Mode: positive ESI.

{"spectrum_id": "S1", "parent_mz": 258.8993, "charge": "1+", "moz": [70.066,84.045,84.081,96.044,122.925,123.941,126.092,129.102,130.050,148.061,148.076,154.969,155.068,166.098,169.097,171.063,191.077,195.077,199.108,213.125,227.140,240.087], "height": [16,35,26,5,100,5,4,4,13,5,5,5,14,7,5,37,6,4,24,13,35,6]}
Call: No confident match or formula. Observed at 15 s.

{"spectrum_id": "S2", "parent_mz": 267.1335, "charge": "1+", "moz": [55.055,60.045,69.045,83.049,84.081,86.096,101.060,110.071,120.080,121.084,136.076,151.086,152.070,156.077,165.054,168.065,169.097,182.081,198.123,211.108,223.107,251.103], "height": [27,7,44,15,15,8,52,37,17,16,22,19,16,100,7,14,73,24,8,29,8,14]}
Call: Tentative composition C13H19N2O4+. The call may need more than this one scan. Estimated probability 0.68. Observed at 27 s.
Assigned peaks: 251.103 = C12H15N2O4+ (loss of CH4) | 211.108 = C10H15N2O3+ (loss of C3H4O) | 182.081 = C9H12NO3+ (loss of C4H7NO) | 169.097 = C8H13N2O2+ (loss of C5H6O2) | 168.065 = C8H10NO3+ (loss of C5H9NO) | 165.054 = C9H9O3+ (loss of C4H10N2O) | 152.070 = C8H10NO2+ (loss of C5H9NO2) | 151.086 = C8H11N2O+ (loss of C5H8O3) | 136.076 = C8H10NO+ (loss of C5H9NO3) | 120.080 = C8H10N+ (loss of C5H9NO4) | 101.060 = C5H9O2+ (loss of C8H10N2O2) | 86.096 = C5H12N+ (loss of C8H7NO4) | 84.081 = C5H10N+ (loss of C8H9NO4) | 83.049 = C5H7O+ (loss of C8H12N2O3) | 69.045 = C3H5N2+ (loss of C10H14O4) | 60.045 = C2H6NO+ | 55.055 = C4H7+
Candidates for C13H18N2O4 [M+H]+, with the chance of each: CC(=O)NC(CCCCn1cccc1C=O)C(=O)O (in silico): 0.12 | something else: 0.88

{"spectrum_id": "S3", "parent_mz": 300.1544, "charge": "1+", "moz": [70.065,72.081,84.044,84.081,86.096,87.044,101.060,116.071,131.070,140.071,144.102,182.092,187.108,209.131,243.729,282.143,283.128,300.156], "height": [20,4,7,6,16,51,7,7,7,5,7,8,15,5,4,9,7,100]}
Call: Tentative composition C13H22N3O5+. The call may need more than this one scan. Estimated probability 0.58. Observed at 33 s.
Assigned peaks: 300.156 = C13H22N3O5+ precursor | 187.108 = C8H15N2O3+ (loss of C5H7NO2) | 182.092 = C8H12N3O2+ (loss of C5H10O3) | 144.102 = C7H14NO2+ (loss of C6H8N2O3) | 140.071 = C7H10NO2+ (loss of C6H12N2O3) | 131.070 = C6H11O3+ (loss of C7H11N3O2) | 116.071 = C5H10NO2+ (loss of C8H12N2O3) | 101.060 = C5H9O2+ (loss of C8H13N3O3) | 87.044 = C4H7O2+ | 86.096 = C5H12N+ | 84.081 = C5H10N+ | 84.044 = C4H6NO+ | 72.081 = C4H10N+ | 70.065 = C4H8N+

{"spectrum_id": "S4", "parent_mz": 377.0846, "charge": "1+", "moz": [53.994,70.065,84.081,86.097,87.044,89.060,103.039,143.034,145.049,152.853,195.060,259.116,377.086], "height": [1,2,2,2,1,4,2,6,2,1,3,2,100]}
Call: Low-mass fragments fit 103.039 C4H7O3+, 89.060 C4H9O2+, 87.044 C4H7O2+, 86.097 C5H12N+, 84.081 C5H10N+, 70.065 C4H8N+. Observed at 34 s.

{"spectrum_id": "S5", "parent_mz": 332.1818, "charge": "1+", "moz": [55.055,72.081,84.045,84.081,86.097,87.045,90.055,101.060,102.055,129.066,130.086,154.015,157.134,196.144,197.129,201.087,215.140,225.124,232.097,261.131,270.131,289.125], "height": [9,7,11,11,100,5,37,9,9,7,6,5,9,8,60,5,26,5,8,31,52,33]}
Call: Tentative composition C14H26N3O6+. Estimated probability 0.60. Observed at 34 s.
Assigned peaks: 232.097 = C13H14NO3+ (loss of CH12N2O3) | 225.124 = C11H17N2O3+ (loss of C3H9NO3) | 215.140 = C10H19N2O3+ (loss of C4H7NO3) | 201.087 = C8H13N2O4+ (loss of C6H13NO2) | 197.129 = C10H17N2O2+ (loss of C4H9NO4) | 196.144 = C10H18N3O+ (loss of C4H8O5) | 157.134 = C8H17N2O+ (loss of C6H9NO5) | 130.086 = C6H12NO2+ | 129.066 = C5H9N2O2+ | 102.055 = C4H8NO2+ | 101.060 = C5H9O2+ | 90.055 = C3H8NO2+ | 87.045 = C4H7O2+ | 86.097 = C5H12N+ | 84.081 = C5H10N+ | 84.045 = C4H6NO+ | 72.081 = C4H10N+ | 55.055 = C4H7+
Candidates for C14H25N3O6 [M+H]+, with the chance of each: Ile-Glu-Ala, CCC(C)C(N)C(=O)NC(CCC(=O)O)C(=O)NC(C)C(=O)O: 0.20 | Glu-Ile-Ala, CCC(C)C(NC(=O)C(N)CCC(=O)O)C(=O)NC(C)C(=O)O: 0.03 | something else: 0.77

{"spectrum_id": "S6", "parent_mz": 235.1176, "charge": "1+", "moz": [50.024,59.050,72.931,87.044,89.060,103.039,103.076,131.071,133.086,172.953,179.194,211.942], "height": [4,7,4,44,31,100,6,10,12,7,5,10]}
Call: Ion C10H19O6+, likely [M+H]+ of C10H18O6; structure open. Estimated probability 0.70. Observed at 89 s.
Assigned peaks: 131.071 = C6H11O3+ (loss of C4H8O3) | 103.076 = C5H11O2+ (loss of C5H8O4) | 103.039 = C4H7O3+ (loss of C6H12O3) | 89.060 = C4H9O2+ (loss of C6H10O4) | 87.044 = C4H7O2+ (loss of C6H12O4) | 59.050 = C3H7O+ (loss of C7H12O5)
Candidates, with the chance of each: O=C1COCCOCCOCCOCCO1 as [M+H]+ (in silico): 0.12 | O=C(CO)OCCOCCOCCOCCO as [M+H-H2O]+: 0.05 | something else: 0.83

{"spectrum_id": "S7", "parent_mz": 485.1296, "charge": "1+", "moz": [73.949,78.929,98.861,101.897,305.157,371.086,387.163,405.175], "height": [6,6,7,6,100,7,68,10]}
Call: Ion C16H30NaO13S+, likely [M+Na]+ of C16H30O13S; structure open. This ion alone may not settle the call. Estimated probability 0.83. Observed at 90 s.
Assigned peaks: 405.175 = C16H30NaO10+ (loss of SO3) | 387.163 = C16H28NaO9+ (loss of H2O4S) | 305.157 = C12H26NaO7+ (loss of C4H4O6S)

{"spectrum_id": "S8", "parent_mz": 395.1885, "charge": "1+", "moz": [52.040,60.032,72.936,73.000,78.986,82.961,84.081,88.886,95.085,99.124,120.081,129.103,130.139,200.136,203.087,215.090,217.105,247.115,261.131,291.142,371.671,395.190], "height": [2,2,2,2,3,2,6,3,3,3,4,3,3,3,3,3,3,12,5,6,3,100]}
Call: Low-mass fragments fit 129.103 C6H13N2O+, 120.081 C8H10N+, 95.085 C7H11+, 84.081 C5H10N+. Observed at 126 s.

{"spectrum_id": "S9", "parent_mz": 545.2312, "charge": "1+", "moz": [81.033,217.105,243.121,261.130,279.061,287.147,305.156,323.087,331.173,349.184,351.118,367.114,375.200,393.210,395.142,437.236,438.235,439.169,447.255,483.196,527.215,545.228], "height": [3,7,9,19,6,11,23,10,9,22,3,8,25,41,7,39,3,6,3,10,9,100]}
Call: Low-mass fragments fit 81.033 C5H5O+. Tentative formulas, best first: C28H37N2O7S+ (89% of fragment height). Observed at 138 s.

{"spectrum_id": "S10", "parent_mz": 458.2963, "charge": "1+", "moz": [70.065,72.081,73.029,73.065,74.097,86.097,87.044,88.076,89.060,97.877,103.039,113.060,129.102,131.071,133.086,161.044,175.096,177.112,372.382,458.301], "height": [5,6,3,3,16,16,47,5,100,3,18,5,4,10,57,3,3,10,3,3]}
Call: Ion C20H44NO10+, likely [M+NH4]+ of C20H40O10; structure open. Class: Organooxygen compounds. Estimated probability 0.89. Observed at 151 s.
Assigned peaks: 458.301 = C20H44NO10+ precursor | 131.071 = C6H11O3+ | 113.060 = C6H9O2+ | 103.039 = C4H7O3+ | 89.060 = C4H9O2+ | 87.044 = C4H7O2+
Candidates, with the chance of each: 1,4,7,10,13,16,19,22,25,28-decaoxacyclotriacontane, C1COCCOCCOCCOCCOCCOCCOCCOCCOCCO1 as [M+NH4]+: 0.15 | NCCOCCOCCOCCOCCOCCOCCOCCOCCOCCO as [M+H]+: 0.11 | C=COCCOCCOCCOCCOCCOCCOCCOCCOCCO as [M+NH4]+ (in silico): 0.08 | something else: 0.66

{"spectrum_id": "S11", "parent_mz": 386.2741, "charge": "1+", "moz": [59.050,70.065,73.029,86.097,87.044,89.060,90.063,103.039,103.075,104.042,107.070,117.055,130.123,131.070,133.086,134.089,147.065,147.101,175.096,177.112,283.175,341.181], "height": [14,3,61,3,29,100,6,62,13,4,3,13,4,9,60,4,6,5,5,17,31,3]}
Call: Tentative composition C17H40NO8+. Estimated probability 0.65. Observed at 160 s.
Assigned peaks: 283.175 = C12H27O7+ (loss of C5H13NO) | 175.096 = C8H15O4+ | 147.101 = C7H15O3+ | 147.065 = C6H11O4+ | 131.070 = C6H11O3+ | 117.055 = C5H9O3+ | 103.075 = C5H11O2+ | 103.039 = C4H7O3+ | 89.060 = C4H9O2+ | 87.044 = C4H7O2+ | 73.029 = C3H5O2+ | 59.050 = C3H7O+
Candidates for C17H36O8 [M+NH4]+, with the chance of each: CC(C)OCCOCCOCCOCCOCCOCCOCCO: 0.09 | CCCOCCOCCOCCOCCOCCOCCOCCO: 0.03 | something else: 0.88

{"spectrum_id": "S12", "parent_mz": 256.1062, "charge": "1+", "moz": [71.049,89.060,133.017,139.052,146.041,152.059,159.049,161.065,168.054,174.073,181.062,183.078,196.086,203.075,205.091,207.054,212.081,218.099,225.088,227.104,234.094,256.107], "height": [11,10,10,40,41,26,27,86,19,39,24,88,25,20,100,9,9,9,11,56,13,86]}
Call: Precursor loses C2H4O2 to 196.086. Low-mass fragments fit 89.060 C4H9O2+, 71.049 C4H7O+. Observed at 165 s.

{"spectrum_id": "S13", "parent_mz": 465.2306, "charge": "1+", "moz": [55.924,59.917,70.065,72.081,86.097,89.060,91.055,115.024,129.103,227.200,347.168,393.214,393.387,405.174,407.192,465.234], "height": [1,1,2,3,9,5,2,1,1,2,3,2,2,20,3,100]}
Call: Low-mass fragments fit 129.103 C6H13N2O+, 91.055 C7H7+, 89.060 C4H9O2+, 86.097 C5H12N+, 72.081 C4H10N+, 70.065 C4H8N+. Observed at 168 s.

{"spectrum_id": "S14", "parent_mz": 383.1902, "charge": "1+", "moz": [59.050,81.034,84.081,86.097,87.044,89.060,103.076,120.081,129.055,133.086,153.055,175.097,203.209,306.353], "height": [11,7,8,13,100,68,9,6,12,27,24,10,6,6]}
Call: Low-mass fragments fit 153.055 C8H9O3+, 129.055 C6H9O3+, 120.081 C8H10N+, 103.076 C5H11O2+, 89.060 C4H9O2+, 87.044 C4H7O2+, 86.097 C5H12N+, 84.081 C5H10N+, 81.034 C5H5O+, 59.050 C3H7O+. Observed at 175 s.

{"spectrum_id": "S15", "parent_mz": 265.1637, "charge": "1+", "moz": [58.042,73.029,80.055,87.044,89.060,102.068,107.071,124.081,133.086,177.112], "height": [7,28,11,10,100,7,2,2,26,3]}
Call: Tentatively 18-Crown-6, C1COCCOCCOCCOCCOCCO1 (C12H24O6, [M+H]+). Estimated probability 0.52. Observed at 180 s.
Assigned peaks: 89.060 = C4H9O2+ (loss of C8H16O4) | 87.044 = C4H7O2+ (loss of C8H18O4) | 73.029 = C3H5O2+ (loss of C9H20O4)
Candidates for C12H24O6 [M+H]+, with the chance of each: 18-Crown-6, C1COCCOCCOCCOCCOCCO1: 0.52 | something else: 0.48

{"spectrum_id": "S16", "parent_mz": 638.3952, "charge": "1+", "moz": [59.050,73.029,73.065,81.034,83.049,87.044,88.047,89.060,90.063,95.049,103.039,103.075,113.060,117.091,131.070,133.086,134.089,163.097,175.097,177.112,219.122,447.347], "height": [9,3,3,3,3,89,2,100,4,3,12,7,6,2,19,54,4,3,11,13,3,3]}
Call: Ion C27H60NO15+, likely [M+NH4]+ of C27H56O15; structure open. Estimated probability 0.72. Observed at 183 s.
Assigned peaks: 175.097 = C8H15O4+ | 131.070 = C6H11O3+ | 113.060 = C6H9O2+ | 103.075 = C5H11O2+ | 103.039 = C4H7O3+ | 89.060 = C4H9O2+ | 87.044 = C4H7O2+ | 59.050 = C3H7O+

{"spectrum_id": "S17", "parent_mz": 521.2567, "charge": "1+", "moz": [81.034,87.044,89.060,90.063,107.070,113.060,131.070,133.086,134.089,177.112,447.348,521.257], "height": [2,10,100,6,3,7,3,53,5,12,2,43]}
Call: Low-mass fragments fit 113.060 C6H9O2+, 89.060 C4H9O2+, 87.044 C4H7O2+. Tentative formulas, best first: C22H42NaO12+ (85% of fragment height); C24H41O12+ (85% of fragment height); C28H41O7S+ (85% of fragment height). Observed at 193 s.

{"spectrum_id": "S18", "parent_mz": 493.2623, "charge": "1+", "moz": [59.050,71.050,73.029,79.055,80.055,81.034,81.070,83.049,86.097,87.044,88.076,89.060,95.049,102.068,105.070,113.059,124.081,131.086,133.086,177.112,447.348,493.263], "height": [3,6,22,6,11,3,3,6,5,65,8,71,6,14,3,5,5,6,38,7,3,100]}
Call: Low-mass fragments fit 131.086 C10H11+, 95.049 C6H7O+, 89.060 C4H9O2+, 88.076 C4H10NO+, 87.044 C4H7O2+, 86.097 C5H12N+, 83.049 C5H7O+, 79.055 C6H7+, 73.029 C3H5O2+, 71.050 C4H7O+. Observed at 205 s.

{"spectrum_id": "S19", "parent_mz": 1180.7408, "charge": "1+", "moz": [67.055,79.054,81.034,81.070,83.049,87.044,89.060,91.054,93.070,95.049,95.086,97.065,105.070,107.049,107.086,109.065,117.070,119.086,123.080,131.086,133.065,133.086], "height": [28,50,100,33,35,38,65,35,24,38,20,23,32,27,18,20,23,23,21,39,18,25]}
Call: Low-mass fragments fit 131.086 C10H11+, 123.080 C8H11O+, 119.086 C9H11+, 117.070 C9H9+, 109.065 C7H9O+, 107.086 C8H11+, 107.049 C7H7O+, 105.070 C8H9+, 97.065 C6H9O+, 95.086 C7H11+, 95.049 C6H7O+, 93.070 C7H9+, 91.054 C7H7+, 89.060 C4H9O2+, 87.044 C4H7O2+, 83.049 C5H7O+, 81.070 C6H9+, 81.034 C5H5O+, 79.054 C6H7+, 67.055 C5H7+. Observed at 223 s.

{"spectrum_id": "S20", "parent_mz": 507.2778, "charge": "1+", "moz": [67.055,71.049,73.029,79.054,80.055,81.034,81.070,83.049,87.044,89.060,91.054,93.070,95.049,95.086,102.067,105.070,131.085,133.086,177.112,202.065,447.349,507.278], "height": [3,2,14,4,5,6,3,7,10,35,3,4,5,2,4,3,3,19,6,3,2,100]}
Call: Ion C22H44NaO11+, likely [M+Na]+ of C22H44O11; structure open. This ion alone may not settle the call. Estimated probability 0.74. Observed at 226 s.
Assigned peaks: 507.278 = C22H44NaO11+ precursor | 131.085 = C10H11+ | 105.070 = C8H9+ | 95.086 = C7H11+ | 95.049 = C6H7O+ | 93.070 = C7H9+ | 91.054 = C7H7+ | 89.060 = C4H9O2+ | 87.044 = C4H7O2+ | 83.049 = C5H7O+ | 81.070 = C6H9+ | 81.034 = C5H5O+ | 79.054 = C6H7+ | 73.029 = C3H5O2+ | 71.049 = C4H7O+ | 67.055 = C5H7+

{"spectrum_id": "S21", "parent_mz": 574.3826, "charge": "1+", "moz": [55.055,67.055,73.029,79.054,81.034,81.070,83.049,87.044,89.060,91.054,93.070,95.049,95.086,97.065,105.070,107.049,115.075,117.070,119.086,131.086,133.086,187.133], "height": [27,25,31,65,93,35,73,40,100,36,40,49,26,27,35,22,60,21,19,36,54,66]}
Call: Low-mass fragments fit 131.086 C10H11+, 119.086 C9H11+, 117.070 C9H9+, 115.075 C6H11O2+, 107.049 C7H7O+, 105.070 C8H9+, 97.065 C6H9O+, 95.086 C7H11+, 95.049 C6H7O+, 93.070 C7H9+, 91.054 C7H7+, 89.060 C4H9O2+, 87.044 C4H7O2+, 83.049 C5H7O+, 81.070 C6H9+, 81.034 C5H5O+, 79.054 C6H7+, 73.029 C3H5O2+, 67.055 C5H7+, 55.055 C4H7+. Observed at 230 s.

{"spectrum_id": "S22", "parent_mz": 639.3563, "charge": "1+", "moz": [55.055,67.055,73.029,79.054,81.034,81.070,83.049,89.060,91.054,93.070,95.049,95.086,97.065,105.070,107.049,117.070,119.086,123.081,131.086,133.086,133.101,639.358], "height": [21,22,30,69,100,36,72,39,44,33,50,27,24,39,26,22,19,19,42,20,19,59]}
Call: Low-mass fragments fit 131.086 C10H11+, 123.081 C8H11O+, 119.086 C9H11+, 117.070 C9H9+, 107.049 C7H7O+, 105.070 C8H9+, 97.065 C6H9O+, 95.086 C7H11+, 95.049 C6H7O+, 93.070 C7H9+, 91.054 C7H7+, 89.060 C4H9O2+, 83.049 C5H7O+, 81.070 C6H9+, 81.034 C5H5O+, 79.054 C6H7+, 73.029 C3H5O2+, 67.055 C5H7+, 55.055 C4H7+. Tentative formulas, best first: C30H55O14+ (100% of fragment height). Observed at 237 s.

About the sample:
Organism: Homo sapiens
Acquired on: Q Exactive
Study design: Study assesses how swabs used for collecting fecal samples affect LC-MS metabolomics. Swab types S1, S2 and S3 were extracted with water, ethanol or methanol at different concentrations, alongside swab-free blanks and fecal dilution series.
Swab type: S1
Method: C18 RP-UHPLC Q Exactive positive
Material: feces
Extract: 50% ethanol
Project: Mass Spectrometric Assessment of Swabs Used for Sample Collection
Tags: Swab, metabolomics, GNPS, feces
Accession: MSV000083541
